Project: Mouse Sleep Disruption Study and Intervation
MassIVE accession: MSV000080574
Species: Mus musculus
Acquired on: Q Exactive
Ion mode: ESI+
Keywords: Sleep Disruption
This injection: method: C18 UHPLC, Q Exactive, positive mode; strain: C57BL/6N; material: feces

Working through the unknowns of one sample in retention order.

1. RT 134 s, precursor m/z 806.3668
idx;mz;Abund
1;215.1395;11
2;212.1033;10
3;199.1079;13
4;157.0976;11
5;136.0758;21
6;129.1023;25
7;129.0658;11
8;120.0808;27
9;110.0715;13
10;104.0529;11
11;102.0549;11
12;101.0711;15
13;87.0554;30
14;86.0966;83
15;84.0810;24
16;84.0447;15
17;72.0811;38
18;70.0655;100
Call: Fragments with one fitting formula: 129.0658 C5H9N2O2+, 102.0549 C4H8NO2+, 101.0711 C4H9N2O+, 87.0554 C3H7N2O+, 86.0966 C5H12N+, 84.0810 C5H10N+, 84.0447 C4H6NO+, 72.0811 C4H10N+, 70.0655 C4H8N+. Often a marker: 86.0966 (leucine or isoleucine immonium), 84.0810 (lysine or pipecolate immonium), 70.0655 (proline immonium); isomers are possible. No confident formula. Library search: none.

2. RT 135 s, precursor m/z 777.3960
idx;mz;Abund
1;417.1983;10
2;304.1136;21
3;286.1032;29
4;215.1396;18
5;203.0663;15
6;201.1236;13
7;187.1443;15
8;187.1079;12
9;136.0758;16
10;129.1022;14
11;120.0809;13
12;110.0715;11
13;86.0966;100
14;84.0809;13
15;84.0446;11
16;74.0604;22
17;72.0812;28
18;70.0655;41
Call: Fragments with one fitting formula: 86.0966 C5H12N+, 84.0809 C5H10N+, 84.0446 C4H6NO+, 74.0604 C3H8NO+, 72.0812 C4H10N+, 70.0655 C4H8N+. Often a marker: 86.0966 (leucine or isoleucine immonium), 70.0655 (proline immonium); isomers are possible. No confident formula. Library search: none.

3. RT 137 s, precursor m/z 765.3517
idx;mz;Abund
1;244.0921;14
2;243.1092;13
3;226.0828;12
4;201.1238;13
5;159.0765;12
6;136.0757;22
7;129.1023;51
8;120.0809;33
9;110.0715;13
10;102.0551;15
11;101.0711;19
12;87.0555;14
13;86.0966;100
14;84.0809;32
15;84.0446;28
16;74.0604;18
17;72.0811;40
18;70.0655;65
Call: Fragments with one fitting formula: 159.0765 C6H11N2O3+, 102.0551 C4H8NO2+, 101.0711 C4H9N2O+, 87.0555 C3H7N2O+, 86.0966 C5H12N+, 84.0809 C5H10N+, 84.0446 C4H6NO+, 74.0604 C3H8NO+, 72.0811 C4H10N+, 70.0655 C4H8N+. Often a marker: 86.0966 (leucine or isoleucine immonium), 84.0809 (lysine or pipecolate immonium), 84.0446 (glutamate or glutamine fragment); isomers are possible. No confident formula. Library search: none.

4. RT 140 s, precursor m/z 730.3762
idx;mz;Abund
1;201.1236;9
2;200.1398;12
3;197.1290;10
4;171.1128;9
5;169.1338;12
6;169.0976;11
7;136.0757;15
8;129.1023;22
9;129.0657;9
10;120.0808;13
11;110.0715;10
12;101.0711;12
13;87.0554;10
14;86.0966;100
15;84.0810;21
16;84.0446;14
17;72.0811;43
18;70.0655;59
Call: Fragments with one fitting formula: 129.0657 C5H9N2O2+, 101.0711 C4H9N2O+, 87.0554 C3H7N2O+, 86.0966 C5H12N+, 84.0810 C5H10N+, 84.0446 C4H6NO+, 72.0811 C4H10N+, 70.0655 C4H8N+. Often a marker: 86.0966 (leucine or isoleucine immonium), 84.0810 (lysine or pipecolate immonium), 70.0655 (proline immonium); isomers are possible. No confident formula. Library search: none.

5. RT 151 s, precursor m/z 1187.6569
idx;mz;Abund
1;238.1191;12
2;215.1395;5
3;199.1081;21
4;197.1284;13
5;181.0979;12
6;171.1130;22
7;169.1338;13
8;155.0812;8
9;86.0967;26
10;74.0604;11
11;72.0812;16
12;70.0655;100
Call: Fragments with one fitting formula: 86.0967 C5H12N+, 74.0604 C3H8NO+, 72.0812 C4H10N+, 70.0655 C4H8N+. Often a marker: 86.0967 (leucine or isoleucine immonium), 70.0655 (proline immonium); isomers are possible. No confident formula. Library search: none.

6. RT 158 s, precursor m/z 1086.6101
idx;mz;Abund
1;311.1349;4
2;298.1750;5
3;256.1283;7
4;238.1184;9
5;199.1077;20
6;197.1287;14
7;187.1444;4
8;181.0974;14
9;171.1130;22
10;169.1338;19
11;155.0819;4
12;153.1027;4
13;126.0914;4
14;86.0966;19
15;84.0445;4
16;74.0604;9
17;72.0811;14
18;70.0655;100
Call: Fragments with one fitting formula: 169.1338 C9H17N2O+, 86.0966 C5H12N+, 74.0604 C3H8NO+, 72.0811 C4H10N+, 70.0655 C4H8N+. Often a marker: 86.0966 (leucine or isoleucine immonium), 70.0655 (proline immonium); isomers are possible. No confident formula. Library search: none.

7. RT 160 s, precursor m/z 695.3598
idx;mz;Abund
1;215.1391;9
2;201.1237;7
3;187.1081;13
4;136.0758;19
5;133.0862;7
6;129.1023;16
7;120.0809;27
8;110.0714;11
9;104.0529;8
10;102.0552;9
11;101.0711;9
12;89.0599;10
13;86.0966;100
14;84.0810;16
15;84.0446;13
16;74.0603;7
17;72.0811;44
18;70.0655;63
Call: Fragments with one fitting formula: 133.0862 C6H13O3+, 102.0552 C4H8NO2+, 101.0711 C4H9N2O+, 89.0599 C4H9O2+, 86.0966 C5H12N+, 84.0810 C5H10N+, 84.0446 C4H6NO+, 74.0603 C3H8NO+, 72.0811 C4H10N+, 70.0655 C4H8N+. Often a marker: 86.0966 (leucine or isoleucine immonium), 84.0810 (lysine or pipecolate immonium), 70.0655 (proline immonium); isomers are possible. No confident formula. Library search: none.

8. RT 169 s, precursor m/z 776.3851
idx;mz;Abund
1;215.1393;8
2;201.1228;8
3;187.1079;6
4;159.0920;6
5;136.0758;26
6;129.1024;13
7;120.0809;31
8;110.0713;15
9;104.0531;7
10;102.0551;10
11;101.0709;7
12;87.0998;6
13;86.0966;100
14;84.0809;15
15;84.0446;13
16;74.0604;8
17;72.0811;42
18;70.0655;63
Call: Fragments with one fitting formula: 159.0920 C10H11N2+, 110.0713 C5H8N3+, 102.0551 C4H8NO2+, 101.0709 C4H9N2O+, 86.0966 C5H12N+, 84.0809 C5H10N+, 84.0446 C4H6NO+, 74.0604 C3H8NO+, 72.0811 C4H10N+, 70.0655 C4H8N+. Often a marker: 86.0966 (leucine or isoleucine immonium), 84.0809 (lysine or pipecolate immonium), 70.0655 (proline immonium); isomers are possible. No confident formula. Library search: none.

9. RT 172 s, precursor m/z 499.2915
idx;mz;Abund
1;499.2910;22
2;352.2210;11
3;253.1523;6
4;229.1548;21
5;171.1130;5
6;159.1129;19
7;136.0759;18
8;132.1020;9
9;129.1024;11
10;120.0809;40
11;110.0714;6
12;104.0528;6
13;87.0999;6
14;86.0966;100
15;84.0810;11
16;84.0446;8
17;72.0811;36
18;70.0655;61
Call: Fragments with one fitting formula: 136.0759 C8H10NO+, 110.0714 C5H8N3+, 86.0966 C5H12N+, 84.0810 C5H10N+, 84.0446 C4H6NO+, 72.0811 C4H10N+, 70.0655 C4H8N+. Often a marker: 136.0759 (tyrosine immonium), 86.0966 (leucine or isoleucine immonium), 70.0655 (proline immonium); isomers are possible. Candidate ion formulas, none certain: C27H39N4O5+, score 0.15. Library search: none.

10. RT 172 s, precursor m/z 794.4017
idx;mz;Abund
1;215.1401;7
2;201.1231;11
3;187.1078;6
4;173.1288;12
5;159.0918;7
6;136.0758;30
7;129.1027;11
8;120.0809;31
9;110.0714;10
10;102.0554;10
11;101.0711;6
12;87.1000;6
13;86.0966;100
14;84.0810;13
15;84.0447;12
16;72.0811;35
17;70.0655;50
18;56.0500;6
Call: Fragments with one fitting formula: 173.1288 C8H17N2O2+, 159.0918 C10H11N2+, 102.0554 C4H8NO2+, 101.0711 C4H9N2O+, 86.0966 C5H12N+, 84.0810 C5H10N+, 84.0447 C4H6NO+, 72.0811 C4H10N+, 70.0655 C4H8N+, 56.0500 C3H6N+. Often a marker: 86.0966 (leucine or isoleucine immonium), 70.0655 (proline immonium); isomers are possible. No confident formula. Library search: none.

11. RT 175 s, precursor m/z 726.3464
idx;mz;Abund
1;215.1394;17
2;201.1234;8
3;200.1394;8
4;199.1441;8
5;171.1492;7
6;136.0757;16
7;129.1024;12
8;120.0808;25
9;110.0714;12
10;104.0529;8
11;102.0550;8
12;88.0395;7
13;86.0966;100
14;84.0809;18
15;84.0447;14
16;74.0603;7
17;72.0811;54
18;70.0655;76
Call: Fragments with one fitting formula: 110.0714 C5H8N3+, 102.0550 C4H8NO2+, 88.0395 C3H6NO2+, 86.0966 C5H12N+, 84.0809 C5H10N+, 84.0447 C4H6NO+, 74.0603 C3H8NO+, 72.0811 C4H10N+, 70.0655 C4H8N+. Often a marker: 86.0966 (leucine or isoleucine immonium), 84.0809 (lysine or pipecolate immonium), 70.0655 (proline immonium); isomers are possible. No confident formula. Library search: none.

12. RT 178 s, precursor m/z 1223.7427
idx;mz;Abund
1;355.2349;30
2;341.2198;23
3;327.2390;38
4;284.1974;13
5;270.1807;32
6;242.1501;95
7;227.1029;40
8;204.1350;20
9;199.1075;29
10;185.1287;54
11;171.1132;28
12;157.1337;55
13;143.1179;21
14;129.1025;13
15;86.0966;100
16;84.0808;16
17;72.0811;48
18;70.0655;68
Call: Fragments with one fitting formula: 157.1337 C8H17N2O+, 86.0966 C5H12N+, 84.0808 C5H10N+, 72.0811 C4H10N+, 70.0655 C4H8N+. Often a marker: 86.0966 (leucine or isoleucine immonium), 84.0808 (lysine or pipecolate immonium), 70.0655 (proline immonium); isomers are possible. No confident formula. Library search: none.

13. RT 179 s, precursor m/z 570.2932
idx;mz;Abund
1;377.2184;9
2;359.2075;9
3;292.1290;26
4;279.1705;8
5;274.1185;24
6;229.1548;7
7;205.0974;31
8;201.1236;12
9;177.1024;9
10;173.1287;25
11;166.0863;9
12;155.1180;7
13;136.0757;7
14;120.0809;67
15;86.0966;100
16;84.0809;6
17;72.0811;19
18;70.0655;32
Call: Fragments with one fitting formula: 86.0966 C5H12N+, 84.0809 C5H10N+, 72.0811 C4H10N+, 70.0655 C4H8N+. Often a marker: 86.0966 (leucine or isoleucine immonium), 70.0655 (proline immonium); isomers are possible. No confident formula. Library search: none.

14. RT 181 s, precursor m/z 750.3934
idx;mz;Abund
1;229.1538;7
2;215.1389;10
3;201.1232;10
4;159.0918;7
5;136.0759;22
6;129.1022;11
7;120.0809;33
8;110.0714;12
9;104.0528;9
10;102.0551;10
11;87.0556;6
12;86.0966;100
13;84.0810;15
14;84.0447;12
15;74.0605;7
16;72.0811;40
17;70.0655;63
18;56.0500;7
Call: Fragments with one fitting formula: 159.0918 C10H11N2+, 136.0759 C8H10NO+, 102.0551 C4H8NO2+, 87.0556 C3H7N2O+, 86.0966 C5H12N+, 84.0810 C5H10N+, 84.0447 C4H6NO+, 74.0605 C3H8NO+, 72.0811 C4H10N+, 70.0655 C4H8N+, 56.0500 C3H6N+. Often a marker: 136.0759 (tyrosine immonium), 86.0966 (leucine or isoleucine immonium), 70.0655 (proline immonium); isomers are possible. No confident formula. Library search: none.

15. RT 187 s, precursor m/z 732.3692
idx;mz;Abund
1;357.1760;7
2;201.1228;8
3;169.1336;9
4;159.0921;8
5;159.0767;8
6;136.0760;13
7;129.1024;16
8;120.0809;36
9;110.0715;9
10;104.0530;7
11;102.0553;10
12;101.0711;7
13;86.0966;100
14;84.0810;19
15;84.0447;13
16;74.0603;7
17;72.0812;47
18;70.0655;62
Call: Fragments with one fitting formula: 159.0921 C10H11N2+, 159.0767 C6H11N2O3+, 136.0760 C8H10NO+, 102.0553 C4H8NO2+, 101.0711 C4H9N2O+, 86.0966 C5H12N+, 84.0810 C5H10N+, 84.0447 C4H6NO+, 74.0603 C3H8NO+, 72.0812 C4H10N+, 70.0655 C4H8N+. Often a marker: 86.0966 (leucine or isoleucine immonium), 84.0810 (lysine or pipecolate immonium), 70.0655 (proline immonium); isomers are possible. No confident formula. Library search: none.

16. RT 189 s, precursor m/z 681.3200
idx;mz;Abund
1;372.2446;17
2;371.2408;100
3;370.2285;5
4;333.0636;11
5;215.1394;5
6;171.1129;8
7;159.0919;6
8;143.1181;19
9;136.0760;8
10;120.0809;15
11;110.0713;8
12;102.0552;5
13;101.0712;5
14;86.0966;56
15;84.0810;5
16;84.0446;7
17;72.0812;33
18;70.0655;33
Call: Fragments with one fitting formula: 159.0919 C10H11N2+, 143.1181 C7H15N2O+, 136.0760 C8H10NO+, 110.0713 C5H8N3+, 101.0712 C4H9N2O+, 86.0966 C5H12N+, 84.0446 C4H6NO+, 72.0812 C4H10N+, 70.0655 C4H8N+. Often a marker: 86.0966 (leucine or isoleucine immonium), 70.0655 (proline immonium); isomers are possible. No confident formula. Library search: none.

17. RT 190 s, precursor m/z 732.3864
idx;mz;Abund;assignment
1;376.2230;7;
2;357.1779;22;
3;229.1547;45;C11H21N2O3+
4;229.1192;23;
5;201.1235;51;C9H17N2O3+
6;159.0917;7;C10H11N2+
7;136.0759;18;C8H10NO+
8;129.1023;10;
9;120.0809;28;
10;110.0713;6;C5H8N3+
11;104.0529;8;
12;102.0552;8;C4H8NO2+
13;101.0711;60;C4H9N2O+
14;86.0966;100;C5H12N+
15;84.0810;12;C5H10N+
16;84.0446;32;C4H6NO+
17;72.0812;33;C4H10N+
18;70.0655;71;C4H8N+
Call: Tentative composition C37H50N9O7+. This ion alone may not settle the call.

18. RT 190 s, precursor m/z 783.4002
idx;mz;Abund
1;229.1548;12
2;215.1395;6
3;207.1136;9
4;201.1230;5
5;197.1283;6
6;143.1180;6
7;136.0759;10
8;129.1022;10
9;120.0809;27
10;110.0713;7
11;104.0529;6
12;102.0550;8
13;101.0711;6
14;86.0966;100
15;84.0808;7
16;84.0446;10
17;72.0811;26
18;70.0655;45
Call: Fragments with one fitting formula: 136.0759 C8H10NO+, 110.0713 C5H8N3+, 102.0550 C4H8NO2+, 101.0711 C4H9N2O+, 86.0966 C5H12N+, 84.0808 C5H10N+, 84.0446 C4H6NO+, 72.0811 C4H10N+, 70.0655 C4H8N+. Often a marker: 86.0966 (leucine or isoleucine immonium), 70.0655 (proline immonium); isomers are possible. No confident formula. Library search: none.

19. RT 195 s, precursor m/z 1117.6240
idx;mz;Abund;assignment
1;697.2673;8;
2;528.2993;7;
3;323.1259;9;
4;201.1229;7;C9H17N2O3+
5;197.1293;8;
6;174.0393;7;
7;169.1337;9;C9H17N2O+
8;166.7982;8;
9;143.1186;9;C7H15N2O+
10;136.0758;9;C8H10NO+
11;129.1028;16;
12;120.0810;26;
13;91.9289;7;
14;86.0966;96;C5H12N+
15;84.0810;10;C5H10N+
16;84.0450;7;C4H6NO+
17;72.0812;35;C4H10N+
18;70.0656;100;C4H8N+
Call: Tentative composition C50H86N12NaO15+. This ion alone may not settle the call.

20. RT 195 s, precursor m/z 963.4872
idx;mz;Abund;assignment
1;247.1442;33;C14H19N2O2+
2;233.1648;5;C14H21N2O+
3;229.1551;35;C11H21N2O3+
4;219.1495;23;C13H19N2O+
5;217.1351;5;
6;201.1236;5;C9H17N2O3+
7;159.0911;5;C10H11N2+
8;136.0759;15;C8H10NO+
9;132.1025;5;C6H14NO2+
10;129.1022;17;
11;120.0809;43;
12;110.0714;5;C5H8N3+
13;104.0529;11;
14;86.0966;100;C5H12N+
15;84.0809;17;C5H10N+
16;84.0447;6;C4H6NO+
17;72.0811;47;C4H10N+
18;70.0655;86;C4H8N+
Call: Tentative composition C42H67N12O14+.

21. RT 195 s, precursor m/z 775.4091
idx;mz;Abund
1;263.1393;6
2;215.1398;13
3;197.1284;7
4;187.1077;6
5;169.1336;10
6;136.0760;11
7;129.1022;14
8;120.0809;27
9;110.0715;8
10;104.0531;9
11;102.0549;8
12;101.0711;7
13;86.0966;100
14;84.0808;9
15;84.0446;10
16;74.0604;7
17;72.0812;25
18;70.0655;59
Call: Fragments with one fitting formula: 136.0760 C8H10NO+, 102.0549 C4H8NO2+, 101.0711 C4H9N2O+, 86.0966 C5H12N+, 84.0808 C5H10N+, 84.0446 C4H6NO+, 74.0604 C3H8NO+, 72.0812 C4H10N+, 70.0655 C4H8N+. Often a marker: 86.0966 (leucine or isoleucine immonium), 70.0655 (proline immonium); isomers are possible. No confident formula. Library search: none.

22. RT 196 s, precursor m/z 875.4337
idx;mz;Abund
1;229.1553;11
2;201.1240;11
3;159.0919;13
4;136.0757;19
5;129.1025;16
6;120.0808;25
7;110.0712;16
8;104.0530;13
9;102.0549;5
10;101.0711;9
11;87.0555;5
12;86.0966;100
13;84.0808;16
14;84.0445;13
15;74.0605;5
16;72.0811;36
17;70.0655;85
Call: Fragments with one fitting formula: 159.0919 C10H11N2+, 110.0712 C5H8N3+, 102.0549 C4H8NO2+, 101.0711 C4H9N2O+, 86.0966 C5H12N+, 84.0808 C5H10N+, 84.0445 C4H6NO+, 74.0605 C3H8NO+, 72.0811 C4H10N+, 70.0655 C4H8N+. Often a marker: 110.0712 (histidine immonium), 86.0966 (leucine or isoleucine immonium), 84.0808 (lysine or pipecolate immonium); isomers are possible. No confident formula. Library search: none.

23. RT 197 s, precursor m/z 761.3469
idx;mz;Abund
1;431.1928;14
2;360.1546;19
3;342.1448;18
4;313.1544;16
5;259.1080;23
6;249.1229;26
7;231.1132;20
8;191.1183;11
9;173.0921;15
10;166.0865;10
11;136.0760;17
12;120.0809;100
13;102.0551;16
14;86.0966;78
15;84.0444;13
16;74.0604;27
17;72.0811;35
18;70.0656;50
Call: Fragments with one fitting formula: 173.0921 C7H13N2O3+, 136.0760 C8H10NO+, 102.0551 C4H8NO2+, 86.0966 C5H12N+, 84.0444 C4H6NO+, 74.0604 C3H8NO+, 72.0811 C4H10N+, 70.0656 C4H8N+. Often a marker: 136.0760 (tyrosine immonium), 86.0966 (leucine or isoleucine immonium), 70.0656 (proline immonium); isomers are possible. No confident formula. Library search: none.

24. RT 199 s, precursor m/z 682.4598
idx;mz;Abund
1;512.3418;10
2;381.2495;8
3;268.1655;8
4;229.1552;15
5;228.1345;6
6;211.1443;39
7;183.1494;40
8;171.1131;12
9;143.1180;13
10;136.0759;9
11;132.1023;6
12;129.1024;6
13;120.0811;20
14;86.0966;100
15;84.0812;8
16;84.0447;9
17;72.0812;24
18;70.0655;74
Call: Fragments with one fitting formula: 171.1131 C8H15N2O2+, 136.0759 C8H10NO+, 132.1023 C6H14NO2+, 86.0966 C5H12N+, 84.0812 C5H10N+, 84.0447 C4H6NO+, 72.0812 C4H10N+, 70.0655 C4H8N+. Often a marker: 86.0966 (leucine or isoleucine immonium), 70.0655 (proline immonium); isomers are possible. No confident formula. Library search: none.

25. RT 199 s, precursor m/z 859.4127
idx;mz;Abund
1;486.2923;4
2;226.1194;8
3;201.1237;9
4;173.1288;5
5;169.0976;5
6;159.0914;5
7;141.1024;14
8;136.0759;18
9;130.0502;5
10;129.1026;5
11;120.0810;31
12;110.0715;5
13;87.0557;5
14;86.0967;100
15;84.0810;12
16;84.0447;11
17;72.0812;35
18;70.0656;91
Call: Fragments with one fitting formula: 173.1288 C8H17N2O2+, 159.0914 C10H11N2+, 136.0759 C8H10NO+, 130.0502 C5H8NO3+, 86.0967 C5H12N+, 84.0810 C5H10N+, 84.0447 C4H6NO+, 72.0812 C4H10N+, 70.0656 C4H8N+. Often a marker: 136.0759 (tyrosine immonium), 86.0967 (leucine or isoleucine immonium), 70.0656 (proline immonium); isomers are possible. No confident formula. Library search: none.
